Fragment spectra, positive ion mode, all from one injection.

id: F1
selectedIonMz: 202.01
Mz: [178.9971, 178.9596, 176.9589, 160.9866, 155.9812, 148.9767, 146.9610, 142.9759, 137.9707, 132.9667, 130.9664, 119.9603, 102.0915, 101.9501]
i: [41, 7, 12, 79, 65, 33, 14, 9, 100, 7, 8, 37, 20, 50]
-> Likely inorganic or metal-containing ion. Confidence 0.80. Observed at 3.6 min.

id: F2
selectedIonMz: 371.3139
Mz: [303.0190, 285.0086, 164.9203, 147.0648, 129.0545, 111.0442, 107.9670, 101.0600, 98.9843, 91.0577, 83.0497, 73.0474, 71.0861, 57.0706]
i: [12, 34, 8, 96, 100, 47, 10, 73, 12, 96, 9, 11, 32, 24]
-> Low-mass fragments fit 129.0545 C6H9O3+, 111.0442 C6H7O2+, 101.0600 C5H9O2+, 83.0497 C5H7O+, 71.0861 C5H11+, 57.0706 C4H9+. Observed at 3.6 min.

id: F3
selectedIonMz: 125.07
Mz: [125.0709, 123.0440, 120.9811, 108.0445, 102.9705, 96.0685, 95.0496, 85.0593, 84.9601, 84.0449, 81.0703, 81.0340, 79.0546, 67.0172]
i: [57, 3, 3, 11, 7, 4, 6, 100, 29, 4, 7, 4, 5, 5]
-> Low-mass fragments fit 108.0445 C6H6NO+, 95.0496 C6H7O+, 81.0703 C6H9+, 79.0546 C6H7+. Observed at 3.6 min.

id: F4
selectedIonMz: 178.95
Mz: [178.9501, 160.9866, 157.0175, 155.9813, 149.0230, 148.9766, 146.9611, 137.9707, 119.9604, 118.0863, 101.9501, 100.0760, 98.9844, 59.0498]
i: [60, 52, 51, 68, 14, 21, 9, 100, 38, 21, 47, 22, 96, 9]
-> Unassigned. Observed at 3.6 min.

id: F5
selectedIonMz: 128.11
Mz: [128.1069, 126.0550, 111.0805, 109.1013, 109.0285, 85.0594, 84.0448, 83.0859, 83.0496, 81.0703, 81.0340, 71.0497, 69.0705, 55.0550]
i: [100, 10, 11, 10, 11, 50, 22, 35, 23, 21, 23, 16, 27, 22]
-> Not annotated. Observed at 3.6 min.

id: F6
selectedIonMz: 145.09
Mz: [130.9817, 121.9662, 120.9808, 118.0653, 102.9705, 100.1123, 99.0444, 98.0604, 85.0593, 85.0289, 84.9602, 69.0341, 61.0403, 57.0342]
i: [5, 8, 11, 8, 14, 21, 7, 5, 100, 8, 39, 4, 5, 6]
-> Low-mass fragments fit 118.0653 C8H8N+. Observed at 3.6 min.

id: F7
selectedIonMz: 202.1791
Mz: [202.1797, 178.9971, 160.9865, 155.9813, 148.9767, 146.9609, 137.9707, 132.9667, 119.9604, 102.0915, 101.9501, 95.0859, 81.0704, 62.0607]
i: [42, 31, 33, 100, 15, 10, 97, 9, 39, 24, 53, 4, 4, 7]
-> Low-mass fragments fit 102.0915 C5H12NO+, 62.0607 C2H8NO+. Observed at 3.7 min.

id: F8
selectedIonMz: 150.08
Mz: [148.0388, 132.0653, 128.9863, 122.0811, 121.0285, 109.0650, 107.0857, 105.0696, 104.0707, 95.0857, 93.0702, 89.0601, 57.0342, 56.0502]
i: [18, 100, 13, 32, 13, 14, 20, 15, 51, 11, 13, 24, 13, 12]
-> Low-mass fragments fit 109.0650 C7H9O+, 105.0696 C8H9+, 93.0702 C7H9+, 56.0502 C3H6N+. Observed at 3.7 min.

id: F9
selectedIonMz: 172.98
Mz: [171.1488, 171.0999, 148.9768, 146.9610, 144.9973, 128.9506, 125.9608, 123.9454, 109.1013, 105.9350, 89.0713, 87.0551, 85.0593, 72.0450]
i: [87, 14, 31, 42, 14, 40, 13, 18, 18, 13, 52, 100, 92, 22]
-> No confident match or formula. Observed at 3.7 min.

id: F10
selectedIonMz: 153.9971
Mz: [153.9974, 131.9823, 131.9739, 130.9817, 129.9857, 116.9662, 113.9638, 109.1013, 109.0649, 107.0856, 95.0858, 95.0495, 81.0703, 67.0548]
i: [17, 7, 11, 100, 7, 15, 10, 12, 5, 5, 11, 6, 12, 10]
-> No confident match or formula. Observed at 3.7 min.

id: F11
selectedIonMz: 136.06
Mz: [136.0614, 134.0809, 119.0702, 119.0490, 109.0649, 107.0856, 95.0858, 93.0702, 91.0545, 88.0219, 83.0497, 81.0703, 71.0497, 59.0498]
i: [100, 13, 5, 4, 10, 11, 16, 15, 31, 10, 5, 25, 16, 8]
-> Low-mass fragments fit 83.0497 C5H7O+, 71.0497 C4H7O+, 59.0498 C3H7O+. Observed at 3.7 min.

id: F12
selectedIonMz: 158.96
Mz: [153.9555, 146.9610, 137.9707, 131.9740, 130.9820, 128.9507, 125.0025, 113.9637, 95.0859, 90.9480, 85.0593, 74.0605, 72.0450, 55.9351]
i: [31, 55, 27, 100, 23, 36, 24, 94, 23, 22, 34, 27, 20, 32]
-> Likely inorganic or metal-containing ion. Confidence 0.80. Observed at 3.7 min.

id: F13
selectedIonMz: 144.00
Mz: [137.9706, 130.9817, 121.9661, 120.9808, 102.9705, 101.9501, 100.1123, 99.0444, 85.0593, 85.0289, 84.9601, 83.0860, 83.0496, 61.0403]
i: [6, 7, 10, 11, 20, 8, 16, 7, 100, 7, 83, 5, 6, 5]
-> Unknown. Observed at 3.7 min.

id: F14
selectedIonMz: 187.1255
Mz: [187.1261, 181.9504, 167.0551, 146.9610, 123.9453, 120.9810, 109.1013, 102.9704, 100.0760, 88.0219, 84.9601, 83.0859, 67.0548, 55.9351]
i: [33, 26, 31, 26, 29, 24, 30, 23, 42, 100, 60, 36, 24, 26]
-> Low-mass fragments fit 109.1013 C8H13+, 83.0859 C6H11+, 67.0548 C5H7+. Observed at 3.7 min.

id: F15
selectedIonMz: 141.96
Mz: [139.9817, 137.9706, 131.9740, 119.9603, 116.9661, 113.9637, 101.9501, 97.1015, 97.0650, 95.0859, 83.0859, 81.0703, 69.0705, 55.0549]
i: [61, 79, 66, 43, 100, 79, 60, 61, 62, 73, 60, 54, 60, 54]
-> Not annotated. Observed at 3.7 min.

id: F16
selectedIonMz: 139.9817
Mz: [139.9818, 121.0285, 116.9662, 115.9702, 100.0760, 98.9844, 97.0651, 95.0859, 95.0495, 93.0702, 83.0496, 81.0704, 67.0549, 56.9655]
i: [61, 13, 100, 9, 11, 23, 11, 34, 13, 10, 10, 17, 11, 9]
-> Unassigned. Observed at 3.8 min.

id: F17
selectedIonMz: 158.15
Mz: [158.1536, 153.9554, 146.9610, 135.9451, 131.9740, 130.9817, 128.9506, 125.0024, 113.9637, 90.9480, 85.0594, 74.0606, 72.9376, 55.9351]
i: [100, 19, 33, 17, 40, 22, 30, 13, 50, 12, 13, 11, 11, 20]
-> Unknown. Observed at 3.8 min.

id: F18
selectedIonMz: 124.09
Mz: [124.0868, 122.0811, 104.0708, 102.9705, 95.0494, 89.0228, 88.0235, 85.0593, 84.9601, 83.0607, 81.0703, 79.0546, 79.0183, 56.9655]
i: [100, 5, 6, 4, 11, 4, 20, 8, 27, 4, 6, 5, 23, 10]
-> Low-mass fragments fit 95.0494 C6H7O+, 81.0703 C6H9+, 79.0546 C6H7+. Observed at 3.8 min.

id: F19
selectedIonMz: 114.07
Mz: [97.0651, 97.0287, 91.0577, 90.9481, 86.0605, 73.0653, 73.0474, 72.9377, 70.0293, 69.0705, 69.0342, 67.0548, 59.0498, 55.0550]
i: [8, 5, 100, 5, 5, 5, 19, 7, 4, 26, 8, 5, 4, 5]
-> Low-mass fragments fit 69.0705 C5H9+, 69.0342 C4H5O+, 67.0548 C5H7+. Observed at 3.8 min.

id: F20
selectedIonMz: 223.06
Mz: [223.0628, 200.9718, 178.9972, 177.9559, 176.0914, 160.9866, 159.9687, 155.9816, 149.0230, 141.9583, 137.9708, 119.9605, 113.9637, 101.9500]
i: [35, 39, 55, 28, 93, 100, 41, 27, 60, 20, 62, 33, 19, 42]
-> Likely metal adduct ion. Confidence 0.53. Observed at 3.8 min.

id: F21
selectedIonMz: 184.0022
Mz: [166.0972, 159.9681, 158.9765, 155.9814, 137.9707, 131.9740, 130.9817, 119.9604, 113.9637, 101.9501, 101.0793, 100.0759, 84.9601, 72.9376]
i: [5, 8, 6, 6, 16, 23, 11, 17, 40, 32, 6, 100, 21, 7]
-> Likely inorganic or metal-containing ion. A better scan would help confirm this. Confidence 0.78. Observed at 3.8 min.

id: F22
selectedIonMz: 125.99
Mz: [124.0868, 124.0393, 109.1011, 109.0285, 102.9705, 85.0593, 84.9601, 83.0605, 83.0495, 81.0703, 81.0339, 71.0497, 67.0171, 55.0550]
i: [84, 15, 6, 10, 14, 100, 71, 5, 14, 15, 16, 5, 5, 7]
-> No confident match or formula. Observed at 3.8 min.

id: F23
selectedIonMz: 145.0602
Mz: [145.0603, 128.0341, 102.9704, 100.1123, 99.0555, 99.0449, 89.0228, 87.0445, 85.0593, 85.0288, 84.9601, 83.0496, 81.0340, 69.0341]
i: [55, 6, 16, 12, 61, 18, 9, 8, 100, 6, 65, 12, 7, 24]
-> Low-mass fragments fit 128.0341 C5H6NO3+, 99.0555 C4H7N2O+, 99.0449 C5H7O2+, 87.0445 C4H7O2+, 85.0288 C4H5O2+, 69.0341 C4H5O+. Observed at 3.8 min.

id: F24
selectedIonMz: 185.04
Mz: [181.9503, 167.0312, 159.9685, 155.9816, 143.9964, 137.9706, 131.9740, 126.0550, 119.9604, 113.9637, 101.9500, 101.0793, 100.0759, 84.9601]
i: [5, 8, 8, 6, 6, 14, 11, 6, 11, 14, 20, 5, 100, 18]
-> Not annotated. Observed at 3.8 min.

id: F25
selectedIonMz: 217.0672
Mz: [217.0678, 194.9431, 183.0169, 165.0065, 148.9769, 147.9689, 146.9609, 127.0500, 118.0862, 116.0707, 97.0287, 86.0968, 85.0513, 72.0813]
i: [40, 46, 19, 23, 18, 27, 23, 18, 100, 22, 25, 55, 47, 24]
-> Not annotated. Observed at 3.8 min.

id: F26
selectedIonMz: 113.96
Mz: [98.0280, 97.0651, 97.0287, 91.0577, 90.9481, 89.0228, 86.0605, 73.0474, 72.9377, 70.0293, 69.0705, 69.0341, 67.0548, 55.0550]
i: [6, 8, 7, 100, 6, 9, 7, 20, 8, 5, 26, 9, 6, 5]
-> Unknown. Observed at 3.8 min.

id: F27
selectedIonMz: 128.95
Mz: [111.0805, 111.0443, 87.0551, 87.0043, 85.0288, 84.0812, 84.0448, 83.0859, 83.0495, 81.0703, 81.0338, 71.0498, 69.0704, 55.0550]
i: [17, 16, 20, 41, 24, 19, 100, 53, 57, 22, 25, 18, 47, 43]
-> Not annotated. Observed at 3.8 min.

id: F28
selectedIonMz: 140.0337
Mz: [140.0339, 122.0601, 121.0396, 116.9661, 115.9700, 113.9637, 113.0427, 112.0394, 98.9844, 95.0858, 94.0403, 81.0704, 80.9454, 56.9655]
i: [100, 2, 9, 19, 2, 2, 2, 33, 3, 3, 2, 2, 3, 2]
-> Low-mass fragments fit 112.0394 C5H6NO2+, 94.0403 C4H4N3+. Observed at 3.9 min.

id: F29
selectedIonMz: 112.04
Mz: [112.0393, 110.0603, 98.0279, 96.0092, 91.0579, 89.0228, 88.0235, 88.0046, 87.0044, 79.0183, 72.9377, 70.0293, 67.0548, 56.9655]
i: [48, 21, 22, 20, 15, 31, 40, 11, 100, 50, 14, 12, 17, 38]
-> Low-mass fragments fit 79.0183 C5H3O+, 70.0293 C3H4NO+. Observed at 3.9 min.

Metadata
Sample origin: Nostoc punctiforme
Mass spectrometer: Q Exactive
Preparation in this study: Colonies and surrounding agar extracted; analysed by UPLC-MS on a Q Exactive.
Run details: extract: colony and surrounding agar; strain: ATCC 29133 (PCC 73102); medium: BG11 agar (with nitrogen); genotype: wild type
Dataset: Nostoc punctiforme ATCC 29133
MassIVE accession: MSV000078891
